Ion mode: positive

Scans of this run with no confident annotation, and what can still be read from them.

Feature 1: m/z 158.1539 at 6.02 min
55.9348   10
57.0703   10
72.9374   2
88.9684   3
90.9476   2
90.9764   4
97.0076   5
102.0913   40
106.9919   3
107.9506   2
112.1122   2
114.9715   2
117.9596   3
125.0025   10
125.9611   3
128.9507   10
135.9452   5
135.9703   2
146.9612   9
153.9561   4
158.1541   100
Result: Ion C9H20NO+, likely [M+H]+ of C9H19NO; structure open.

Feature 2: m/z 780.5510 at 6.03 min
60.0812   3
81.0698   3
86.0965   35 = C5H12N+
95.0859   4
104.1070   100 = C5H14NO+
105.1101   3
146.9818   46
184.0733   62 = C5H15NO4P+
483.2503   16 = C25H40O7P+
520.3387   13 = C26H51NO7P+
542.3184   6
597.4870   5
Result: Ion C44H79NO8P+, likely [M+H-H2O]+ of C44H80NO9P; structure open. Confidence 0.73.

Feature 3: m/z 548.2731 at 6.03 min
60.0813   6 = C3H10N+
67.0544   4 = C5H7+
79.0543   4 = C6H7+
81.0700   5 = C6H9+
86.0965   36 = C5H12N+
93.0699   5 = C7H9+
95.0858   4
104.1069   100 = C5H14NO+
105.1103   8
120.9662   15
124.9997   7
145.9977   5 = C2H6NNaO3P+
176.9923   6 = C3H7NaO5P+
184.0733   57
185.0767   5
195.0029   12 = C3H9NaO6P+
335.1667   12
336.1702   4
385.2735   4 = C25H37O3+
407.2555   7 = C25H36NaO3+
425.2654   8
487.2219   20 = C25H37NaO6P+
502.3297   8
505.2324   67 = C25H39NaO7P+
506.2354   11
518.2319   3
520.3403   5
548.2736   12 = C27H44NNaO7P+ (precursor)
Result: Best ion formula, uncertain: C27H44NNaO7P+. Confidence 0.82.

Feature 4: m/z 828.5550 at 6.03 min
70.0655   12 = C4H8N+
72.0812   10 = C4H10N+
84.0445   6 = C4H6NO+
84.0808   11 = C5H10N+
86.0965   33 = C5H12N+
104.1070   100 = C5H14NO+
105.1102   3
110.0716   4
120.0806   3
129.1023   5
146.9815   23 = C2H5NaO4P+
184.0734   11
483.2489   12
542.3204   4
629.3484   3
Result: Probably PC 38:6, C46H80NO8P, as [M+Na]+. A better scan would help confirm this. Confidence 0.81.

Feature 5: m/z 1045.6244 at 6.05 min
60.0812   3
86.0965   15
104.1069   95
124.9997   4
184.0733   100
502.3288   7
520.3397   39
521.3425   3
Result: Small ions: 104.1069 C5H14NO+, 86.0965 C5H12N+. Formula: undetermined. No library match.

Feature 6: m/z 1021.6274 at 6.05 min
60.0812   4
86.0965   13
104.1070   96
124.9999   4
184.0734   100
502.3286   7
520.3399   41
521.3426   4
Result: Small ions: 104.1070 C5H14NO+, 86.0965 C5H12N+. Formula: undetermined. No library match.

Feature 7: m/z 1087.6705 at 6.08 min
60.0812   5 = C3H10N+
86.0965   19 = C5H12N+
104.1069   100 = C5H14NO+
105.1102   3
124.9997   5 = C2H6O4P+
184.0733   82 = C5H15NO4P+
520.3395   10
544.3392   4
568.3397   7
Result: Best ion formula, uncertain: C56H101N2O14P2+. Confidence 0.59.

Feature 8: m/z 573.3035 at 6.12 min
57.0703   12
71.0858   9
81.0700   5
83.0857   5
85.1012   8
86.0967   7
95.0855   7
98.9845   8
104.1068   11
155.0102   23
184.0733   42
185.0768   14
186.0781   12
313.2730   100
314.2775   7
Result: Small ions: 104.1068 C5H14NO+, 95.0855 C7H11+, 86.0967 C5H12N+, 85.1012 C6H13+, 81.0700 C6H9+, 71.0858 C5H11+, 57.0703 C4H9+. Formula: undetermined. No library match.
